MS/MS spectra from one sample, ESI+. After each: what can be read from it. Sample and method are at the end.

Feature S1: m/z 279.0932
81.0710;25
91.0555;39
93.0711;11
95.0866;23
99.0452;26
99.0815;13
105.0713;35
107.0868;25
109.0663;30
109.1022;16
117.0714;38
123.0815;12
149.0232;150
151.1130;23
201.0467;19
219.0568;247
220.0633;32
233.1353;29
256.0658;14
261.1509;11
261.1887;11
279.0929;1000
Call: Composition C18H16OP+; not identified further. A better scan would help confirm this. RT 4.2 min.

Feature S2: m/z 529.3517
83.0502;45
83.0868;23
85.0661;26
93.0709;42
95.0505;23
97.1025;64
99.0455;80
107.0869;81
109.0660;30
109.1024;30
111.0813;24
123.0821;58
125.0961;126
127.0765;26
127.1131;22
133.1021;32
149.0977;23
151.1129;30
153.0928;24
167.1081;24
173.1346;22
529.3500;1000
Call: Ion formula probably C32H49O6+. RT 4.3 min.

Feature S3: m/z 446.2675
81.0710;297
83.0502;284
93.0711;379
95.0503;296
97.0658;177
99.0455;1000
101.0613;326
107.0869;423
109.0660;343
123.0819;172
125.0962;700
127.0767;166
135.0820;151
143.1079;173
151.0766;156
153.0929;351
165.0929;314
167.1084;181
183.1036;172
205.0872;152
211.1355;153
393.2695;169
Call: No confident formula. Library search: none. RT 3.6 min.

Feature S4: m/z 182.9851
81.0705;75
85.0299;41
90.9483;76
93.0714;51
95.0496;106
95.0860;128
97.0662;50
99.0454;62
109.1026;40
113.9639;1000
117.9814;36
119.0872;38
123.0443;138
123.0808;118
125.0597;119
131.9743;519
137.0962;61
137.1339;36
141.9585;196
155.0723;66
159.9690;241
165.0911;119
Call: Likely iron adduct ion: FeC5H7N2O2+. A better scan would help confirm this. RT 4.6 min.

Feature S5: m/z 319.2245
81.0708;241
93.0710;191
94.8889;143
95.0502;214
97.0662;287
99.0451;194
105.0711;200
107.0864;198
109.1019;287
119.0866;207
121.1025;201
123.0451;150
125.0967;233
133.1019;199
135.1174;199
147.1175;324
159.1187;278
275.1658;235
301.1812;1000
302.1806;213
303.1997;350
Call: By mass alone: 135.1174 C10H15+, 109.1019 C8H13+, 107.0864 C8H11+, 81.0708 C6H9+. No confident formula. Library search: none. RT 4.6 min.

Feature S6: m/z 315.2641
149.0596;108 = C9H9O2+
155.1450;39
212.2007;1000 = C13H26NO+
213.2040;174
Call: [M+H]+ of C17H34N2O3; best candidate, uncertain: 2-[3-(decanoylamino)propyl-dimethylazaniumyl]acetate, CCCCCCCCCC(=O)NCCC[N+](C)(C)CC(=O)[O-]. RT 3.7 min.
Ranked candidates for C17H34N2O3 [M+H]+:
- 2-[3-(decanoylamino)propyl-dimethylazaniumyl]acetate, CCCCCCCCCC(=O)NCCC[N+](C)(C)CC(=O)[O-], p=54%
- not listed, p=46%

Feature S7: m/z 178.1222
88.0228;37
91.0547;155 = C7H7+ (C4H9NO lost)
93.0712;22
95.0496;44 = C6H7O+ (C5H9N lost)
105.0338;625 = C7H5O+ (C4H11N lost)
105.0712;25
119.0493;496 = C8H7O+ (C3H9N lost)
119.0868;20
120.0541;44
121.0661;31
121.1025;23
131.0031;28
133.0190;51
133.1029;32
147.0439;188
149.0135;19
151.0297;34
155.9764;33
161.0618;52
161.0969;20
173.0482;55
178.1224;1000 = precursor
Call: Ion formula probably C11H16NO+. A better scan would help confirm this. RT 3.8 min.

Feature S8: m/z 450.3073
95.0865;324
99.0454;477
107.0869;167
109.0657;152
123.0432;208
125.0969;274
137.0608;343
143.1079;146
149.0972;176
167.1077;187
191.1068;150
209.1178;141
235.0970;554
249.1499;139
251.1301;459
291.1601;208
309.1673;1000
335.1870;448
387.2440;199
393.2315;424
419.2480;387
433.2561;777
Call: By mass alone: 167.1077 C10H15O2+, 109.0657 C7H9O+, 95.0865 C7H11+. No confident formula. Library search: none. RT 3.9 min.

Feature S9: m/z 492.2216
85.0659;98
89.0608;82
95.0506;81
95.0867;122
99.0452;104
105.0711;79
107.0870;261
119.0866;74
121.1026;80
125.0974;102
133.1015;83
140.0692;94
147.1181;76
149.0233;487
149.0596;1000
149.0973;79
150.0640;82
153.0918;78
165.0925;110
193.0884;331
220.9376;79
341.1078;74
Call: By mass alone: 153.0918 C9H13O2+, 133.1015 C10H13+. No confident formula. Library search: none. RT 4.3 min.

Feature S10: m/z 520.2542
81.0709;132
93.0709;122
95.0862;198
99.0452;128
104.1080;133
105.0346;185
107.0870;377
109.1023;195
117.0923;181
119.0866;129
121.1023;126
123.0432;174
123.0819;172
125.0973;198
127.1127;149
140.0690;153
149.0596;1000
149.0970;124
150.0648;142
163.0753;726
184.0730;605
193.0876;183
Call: By mass alone: 149.0970 C10H13O+, 127.1127 C8H15O+, 95.0862 C7H11+. No confident formula. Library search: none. RT 4.8 min.

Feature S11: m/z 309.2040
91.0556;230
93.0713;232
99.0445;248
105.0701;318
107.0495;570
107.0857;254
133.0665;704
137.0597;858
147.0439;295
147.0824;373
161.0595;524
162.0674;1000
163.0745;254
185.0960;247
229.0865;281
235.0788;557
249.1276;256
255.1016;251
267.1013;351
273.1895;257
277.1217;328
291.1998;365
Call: Ion formula probably C18H29O4+. A better scan would help confirm this. RT 4.5 min.

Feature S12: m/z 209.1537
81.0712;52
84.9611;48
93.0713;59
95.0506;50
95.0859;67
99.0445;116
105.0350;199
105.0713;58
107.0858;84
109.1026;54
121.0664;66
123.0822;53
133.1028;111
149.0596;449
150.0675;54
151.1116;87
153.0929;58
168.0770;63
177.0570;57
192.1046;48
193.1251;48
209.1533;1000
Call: Composition C13H21O2+; not identified further. A better scan would help confirm this. RT 4.5 min.

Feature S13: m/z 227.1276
79.0556;112
81.0704;244 = C6H9+
83.0860;222 = C6H11+
90.9770;661
93.0714;167
95.0859;425 = C7H11+
97.1016;431 = C7H13+
107.0858;195 = C8H11+
109.1014;579 = C8H13+
111.0819;101
119.0869;142
123.0806;229
125.0961;479
133.1027;123
135.0818;130
151.1115;159 = C10H15O+ (C2H4O3 lost)
167.0704;179 = C9H11O3+ (C3H8O lost)
175.1503;231
189.1123;197 = C9H17O4+ (C3H2 lost)
209.1562;148
212.0653;225
227.1274;1000 = precursor
Call: Composition C12H19O4+; not identified further. Possibly formed in the source. RT 4.0 min.

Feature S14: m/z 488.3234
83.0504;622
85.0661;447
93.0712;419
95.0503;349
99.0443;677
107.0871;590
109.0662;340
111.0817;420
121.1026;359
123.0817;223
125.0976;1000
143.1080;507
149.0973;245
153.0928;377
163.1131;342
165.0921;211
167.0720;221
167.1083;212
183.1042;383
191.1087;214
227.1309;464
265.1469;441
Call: By mass alone: 99.0443 C5H7O2+. No confident formula. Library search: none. RT 3.9 min.

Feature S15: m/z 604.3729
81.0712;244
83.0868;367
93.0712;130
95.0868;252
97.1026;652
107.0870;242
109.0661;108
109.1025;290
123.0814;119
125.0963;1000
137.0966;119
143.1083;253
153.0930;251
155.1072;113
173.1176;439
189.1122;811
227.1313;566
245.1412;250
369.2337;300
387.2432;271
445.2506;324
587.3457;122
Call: By mass alone: 173.1176 C9H17O3+, 155.1072 C9H15O2+, 137.0966 C9H13O+. No confident formula. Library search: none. RT 4.6 min.

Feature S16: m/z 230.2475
76.0763;349 = C3H10NO+
81.0712;35
85.1024;35
95.0870;33
121.1026;26
139.1114;47
148.0884;11
155.1449;24
184.1128;45
212.2006;85
212.2371;43 = C14H30N+ (H2O lost)
213.1873;27
213.2061;18
230.2475;1000 = precursor
Call: Ion C14H32NO+, likely [M+H]+ of C14H31NO; structure open. RT 4.4 min.

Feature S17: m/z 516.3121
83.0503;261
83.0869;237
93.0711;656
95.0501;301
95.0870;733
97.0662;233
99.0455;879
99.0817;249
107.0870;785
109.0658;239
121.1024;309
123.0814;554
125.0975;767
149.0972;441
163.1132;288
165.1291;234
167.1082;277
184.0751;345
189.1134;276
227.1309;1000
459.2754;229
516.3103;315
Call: No confident formula. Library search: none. RT 4.4 min.

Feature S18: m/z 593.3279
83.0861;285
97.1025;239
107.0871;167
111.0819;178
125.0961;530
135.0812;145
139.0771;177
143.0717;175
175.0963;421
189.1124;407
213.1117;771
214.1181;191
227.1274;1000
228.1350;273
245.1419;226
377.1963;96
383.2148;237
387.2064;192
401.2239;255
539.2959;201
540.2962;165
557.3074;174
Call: Mass differences fit 2 H2O to 557.3074, 3 H2O to 539.2959. By mass alone: 135.0812 C9H11O+, 83.0861 C6H11+. No confident formula. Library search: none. RT 4.6 min.

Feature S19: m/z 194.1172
81.0706;82 = C6H9+
89.0602;58
93.0704;59 = C7H9+
95.0868;81
105.0703;59 = C8H9+ (C3H7NO2 lost)
107.0493;70 = C7H7O+ (C4H9NO lost)
107.0858;73 = C8H11+ (C3H5NO2 lost)
109.1026;45
109.9599;42
113.9639;226
121.1028;43
131.9741;121
133.0663;39
133.1026;50
135.0439;488 = C8H7O2+ (C3H9N lost)
135.0819;54
135.1166;93 = C10H15+ (CHNO2 lost)
136.0490;49
149.0977;37
161.0618;40
163.0410;50
194.1173;1000 = precursor
Call: Composition C11H16NO2+; not identified further. A better scan would help confirm this. RT 4.0 min.

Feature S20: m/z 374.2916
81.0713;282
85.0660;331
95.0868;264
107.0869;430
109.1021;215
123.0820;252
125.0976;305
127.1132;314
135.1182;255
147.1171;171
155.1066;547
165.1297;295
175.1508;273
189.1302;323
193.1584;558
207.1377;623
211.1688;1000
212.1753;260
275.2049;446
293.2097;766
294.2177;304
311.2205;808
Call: Ion formula probably C20H40NO5+. A better scan would help confirm this. RT 4.1 min.

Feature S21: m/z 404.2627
81.0709;185 = C6H9+
83.0501;142 = C5H7O+
99.0444;1000 = C5H7O2+
107.0857;553 = C8H11+
121.0660;145
121.1016;123 = C9H13+
123.0816;149
125.0968;228
137.0612;366
141.0925;132
147.0450;182 = C9H7O2+
149.0615;132
149.0983;481
155.1081;130
163.1133;153
165.0924;131
167.0721;160
167.1065;749 = C10H15O2+
179.0714;181 = C10H11O3+
203.0729;444
245.1408;139
371.2115;171
Call: Ion formula probably C20H38NO7+. RT 3.7 min.

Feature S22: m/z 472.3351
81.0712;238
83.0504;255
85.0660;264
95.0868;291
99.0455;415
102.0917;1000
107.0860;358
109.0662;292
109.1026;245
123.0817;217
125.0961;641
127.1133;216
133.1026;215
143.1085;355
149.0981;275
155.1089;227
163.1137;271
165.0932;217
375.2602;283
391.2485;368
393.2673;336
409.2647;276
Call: By mass alone: 107.0860 C8H11+, 102.0917 C5H12NO+. No confident formula. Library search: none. RT 3.9 min.

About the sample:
Source given for the study: drinking fountain
Mass spectrometer: Q Exactive
Preparation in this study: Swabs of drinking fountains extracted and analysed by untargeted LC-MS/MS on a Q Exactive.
Setting: public drinking fountain
Material: drinking fountain swab
Dataset: Wide MS Course Human Habitat Group 5
MassIVE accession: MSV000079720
